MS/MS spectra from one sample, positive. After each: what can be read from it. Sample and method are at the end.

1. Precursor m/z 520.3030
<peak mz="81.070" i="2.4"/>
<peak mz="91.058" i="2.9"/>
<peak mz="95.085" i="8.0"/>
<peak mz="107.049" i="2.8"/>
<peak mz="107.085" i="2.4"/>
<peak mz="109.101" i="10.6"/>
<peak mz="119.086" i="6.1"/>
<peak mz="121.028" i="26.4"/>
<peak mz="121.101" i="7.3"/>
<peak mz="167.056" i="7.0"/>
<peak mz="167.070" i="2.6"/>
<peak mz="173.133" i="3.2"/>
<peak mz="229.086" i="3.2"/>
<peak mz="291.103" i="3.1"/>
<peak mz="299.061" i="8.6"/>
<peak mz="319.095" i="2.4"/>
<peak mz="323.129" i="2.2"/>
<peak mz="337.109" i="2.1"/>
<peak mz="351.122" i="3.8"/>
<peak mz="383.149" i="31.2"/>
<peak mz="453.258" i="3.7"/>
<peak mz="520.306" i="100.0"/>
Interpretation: Fragments with one fitting formula: 173.133 C13H17+, 121.101 C9H13+, 119.086 C9H11+, 109.101 C8H13+, 107.085 C8H11+, 95.085 C7H11+, 81.070 C6H9+. tR 243 s.

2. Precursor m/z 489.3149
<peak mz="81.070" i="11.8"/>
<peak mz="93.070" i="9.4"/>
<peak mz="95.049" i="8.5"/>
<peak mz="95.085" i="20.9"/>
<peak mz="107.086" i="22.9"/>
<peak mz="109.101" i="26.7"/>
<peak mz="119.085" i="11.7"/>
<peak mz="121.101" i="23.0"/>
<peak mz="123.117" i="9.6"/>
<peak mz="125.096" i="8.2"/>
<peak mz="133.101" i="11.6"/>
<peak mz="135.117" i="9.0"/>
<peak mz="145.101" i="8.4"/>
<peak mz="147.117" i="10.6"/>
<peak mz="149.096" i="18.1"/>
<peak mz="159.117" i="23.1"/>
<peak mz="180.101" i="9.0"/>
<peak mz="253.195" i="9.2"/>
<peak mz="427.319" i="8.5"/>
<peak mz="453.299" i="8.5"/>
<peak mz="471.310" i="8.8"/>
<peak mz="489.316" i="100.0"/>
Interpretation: Ion formula probably C27H46NaO6+. A better scan would help confirm this. tR 249 s.
Peaks: 489.316 = precursor; 471.310 = C27H44NaO5+ loss of H2O; 427.319 = C26H44NaO3+ loss of CH2O3; 159.117 = C12H15+; 149.096 = C10H13O+; 147.117 = C11H15+; 145.101 = C11H13+; 135.117 = C10H15+; 133.101 = C10H13+; 125.096 = C8H13O+; 123.117 = C9H15+; 121.101 = C9H13+; 119.085 = C9H11+; 109.101 = C8H13+; 107.086 = C8H11+; 95.085 = C7H11+; 95.049 = C6H7O+; 93.070 = C7H9+; 81.070 = C6H9+

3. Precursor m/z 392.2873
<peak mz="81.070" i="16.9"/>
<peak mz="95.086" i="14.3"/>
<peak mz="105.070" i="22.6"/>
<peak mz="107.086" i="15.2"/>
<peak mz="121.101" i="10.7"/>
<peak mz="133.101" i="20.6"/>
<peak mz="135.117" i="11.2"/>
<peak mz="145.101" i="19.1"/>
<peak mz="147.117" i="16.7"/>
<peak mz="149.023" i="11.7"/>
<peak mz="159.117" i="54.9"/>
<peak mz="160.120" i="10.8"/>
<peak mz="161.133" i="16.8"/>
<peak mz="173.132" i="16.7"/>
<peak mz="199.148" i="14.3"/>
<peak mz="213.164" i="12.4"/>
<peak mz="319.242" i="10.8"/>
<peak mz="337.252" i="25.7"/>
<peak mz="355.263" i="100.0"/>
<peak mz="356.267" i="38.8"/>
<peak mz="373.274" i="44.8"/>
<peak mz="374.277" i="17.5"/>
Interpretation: Likely formula C24H38O4 ([M+H]+, ion C24H39O4+). What was isolated is the M+1 isotope of that ion. tR 243 s.

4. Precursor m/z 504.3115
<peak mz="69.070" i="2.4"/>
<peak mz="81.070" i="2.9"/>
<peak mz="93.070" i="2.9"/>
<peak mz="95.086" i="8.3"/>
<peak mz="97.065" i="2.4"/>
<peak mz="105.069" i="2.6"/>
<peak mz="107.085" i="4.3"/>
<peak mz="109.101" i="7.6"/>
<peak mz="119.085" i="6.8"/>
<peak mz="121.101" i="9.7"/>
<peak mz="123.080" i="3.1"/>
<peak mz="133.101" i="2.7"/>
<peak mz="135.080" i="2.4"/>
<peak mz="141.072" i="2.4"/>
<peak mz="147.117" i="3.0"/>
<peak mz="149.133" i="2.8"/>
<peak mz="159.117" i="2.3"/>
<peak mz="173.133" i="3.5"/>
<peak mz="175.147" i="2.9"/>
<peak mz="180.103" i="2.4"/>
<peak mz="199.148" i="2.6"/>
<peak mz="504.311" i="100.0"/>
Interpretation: Fragments with one fitting formula: 173.133 C13H17+, 159.117 C12H15+, 149.133 C11H17+, 147.117 C11H15+, 133.101 C10H13+, 121.101 C9H13+, 119.085 C9H11+, 109.101 C8H13+, 107.085 C8H11+, 105.069 C8H9+, 95.086 C7H11+, 93.070 C7H9+, 81.070 C6H9+, 69.070 C5H9+. Candidate ion formulas, none certain: C32H42NO4+, score 0.41. tR 249 s.

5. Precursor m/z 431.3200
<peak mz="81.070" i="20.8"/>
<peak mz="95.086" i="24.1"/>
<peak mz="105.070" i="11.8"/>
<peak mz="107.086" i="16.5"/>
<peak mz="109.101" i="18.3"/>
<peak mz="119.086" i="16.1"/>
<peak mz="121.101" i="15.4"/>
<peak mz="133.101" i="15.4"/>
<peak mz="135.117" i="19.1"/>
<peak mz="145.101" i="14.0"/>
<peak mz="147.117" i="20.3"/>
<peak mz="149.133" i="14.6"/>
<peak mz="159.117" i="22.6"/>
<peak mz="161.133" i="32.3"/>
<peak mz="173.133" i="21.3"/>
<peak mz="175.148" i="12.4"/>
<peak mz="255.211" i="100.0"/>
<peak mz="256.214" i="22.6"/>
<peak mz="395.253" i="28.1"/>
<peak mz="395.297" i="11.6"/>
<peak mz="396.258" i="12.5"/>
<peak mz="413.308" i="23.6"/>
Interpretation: Precursor loses H2O to 413.308, 2 H2O to 395.297. Fragments with one fitting formula: 173.133 C13H17+, 161.133 C12H17+, 159.117 C12H15+, 149.133 C11H17+, 147.117 C11H15+, 145.101 C11H13+, 135.117 C10H15+, 133.101 C10H13+, 121.101 C9H13+, 119.086 C9H11+, 109.101 C8H13+, 107.086 C8H11+, 105.070 C8H9+, 95.086 C7H11+, 81.070 C6H9+. tR 252 s.

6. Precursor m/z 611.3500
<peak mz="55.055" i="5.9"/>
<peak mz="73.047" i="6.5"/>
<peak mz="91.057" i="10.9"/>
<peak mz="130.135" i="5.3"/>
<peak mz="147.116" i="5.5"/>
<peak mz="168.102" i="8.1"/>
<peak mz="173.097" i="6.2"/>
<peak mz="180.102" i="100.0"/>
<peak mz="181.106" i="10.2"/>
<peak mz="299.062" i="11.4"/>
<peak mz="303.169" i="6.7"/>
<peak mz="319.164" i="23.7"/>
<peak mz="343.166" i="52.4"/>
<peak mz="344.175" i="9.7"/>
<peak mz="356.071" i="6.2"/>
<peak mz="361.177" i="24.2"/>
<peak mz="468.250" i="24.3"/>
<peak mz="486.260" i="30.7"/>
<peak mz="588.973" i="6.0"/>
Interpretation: Fragments with one fitting formula: 130.135 C6H16N3+, 55.055 C4H7+. tR 243 s.

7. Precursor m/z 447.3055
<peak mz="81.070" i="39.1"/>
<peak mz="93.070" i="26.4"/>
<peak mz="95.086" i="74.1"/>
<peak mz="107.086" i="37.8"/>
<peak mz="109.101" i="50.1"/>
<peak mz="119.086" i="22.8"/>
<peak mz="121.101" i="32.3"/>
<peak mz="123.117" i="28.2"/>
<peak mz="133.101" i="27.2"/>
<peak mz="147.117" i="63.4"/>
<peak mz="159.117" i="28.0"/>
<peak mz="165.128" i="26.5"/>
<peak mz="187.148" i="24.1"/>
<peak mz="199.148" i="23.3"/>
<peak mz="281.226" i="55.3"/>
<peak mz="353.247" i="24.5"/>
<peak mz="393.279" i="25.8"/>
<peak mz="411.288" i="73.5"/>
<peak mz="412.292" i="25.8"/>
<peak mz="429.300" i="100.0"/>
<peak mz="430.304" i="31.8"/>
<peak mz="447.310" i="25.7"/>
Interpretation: Fragments with one fitting formula: 159.117 C12H15+, 147.117 C11H15+, 133.101 C10H13+, 123.117 C9H15+, 121.101 C9H13+, 119.086 C9H11+, 109.101 C8H13+, 107.086 C8H11+, 95.086 C7H11+, 93.070 C7H9+, 81.070 C6H9+. tR 257 s.

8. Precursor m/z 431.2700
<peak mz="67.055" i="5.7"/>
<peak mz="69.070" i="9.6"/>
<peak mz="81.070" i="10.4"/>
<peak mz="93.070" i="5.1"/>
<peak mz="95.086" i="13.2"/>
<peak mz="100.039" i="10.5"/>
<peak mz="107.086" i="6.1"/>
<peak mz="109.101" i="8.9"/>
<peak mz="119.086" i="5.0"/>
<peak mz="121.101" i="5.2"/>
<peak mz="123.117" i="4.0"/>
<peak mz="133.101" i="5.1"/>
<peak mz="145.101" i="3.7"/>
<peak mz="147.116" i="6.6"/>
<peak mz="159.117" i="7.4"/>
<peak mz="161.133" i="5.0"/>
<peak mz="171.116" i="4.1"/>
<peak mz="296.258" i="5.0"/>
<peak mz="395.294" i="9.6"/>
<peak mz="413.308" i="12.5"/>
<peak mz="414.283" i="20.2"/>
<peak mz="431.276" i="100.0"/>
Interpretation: Precursor loses HCl to 395.294. Fragments with one fitting formula: 161.133 C12H17+, 159.117 C12H15+, 147.116 C11H15+, 145.101 C11H13+, 133.101 C10H13+, 123.117 C9H15+, 121.101 C9H13+, 119.086 C9H11+, 109.101 C8H13+, 107.086 C8H11+, 100.039 C4H6NO2+, 95.086 C7H11+, 93.070 C7H9+, 81.070 C6H9+, 69.070 C5H9+, 67.055 C5H7+. tR 258 s.

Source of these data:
Organism or sample type: Rattus norvegicus
Acquired on: Q Exactive
Material: feces
Dataset: ONR RatStudy
